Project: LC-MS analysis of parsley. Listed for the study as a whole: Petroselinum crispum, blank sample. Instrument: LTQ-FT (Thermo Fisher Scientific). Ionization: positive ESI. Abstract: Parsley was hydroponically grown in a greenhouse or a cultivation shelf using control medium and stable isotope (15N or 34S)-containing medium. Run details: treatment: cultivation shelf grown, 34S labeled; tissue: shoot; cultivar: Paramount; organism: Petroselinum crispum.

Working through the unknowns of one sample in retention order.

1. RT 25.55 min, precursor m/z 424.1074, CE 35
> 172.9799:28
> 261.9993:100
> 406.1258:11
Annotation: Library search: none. No confident formula.

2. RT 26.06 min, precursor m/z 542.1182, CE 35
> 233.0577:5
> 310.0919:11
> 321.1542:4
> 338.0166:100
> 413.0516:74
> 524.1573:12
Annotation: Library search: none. Tentative formulas, best first: C24H26NNaO10P+ 0.14.

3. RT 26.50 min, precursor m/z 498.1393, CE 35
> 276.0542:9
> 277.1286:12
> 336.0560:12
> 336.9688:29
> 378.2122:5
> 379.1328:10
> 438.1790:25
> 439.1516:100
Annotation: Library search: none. Tentative formulas, best first: C24H24F3KN3O3+ 0.21; C25H28F2KNO3P+ 0.14.
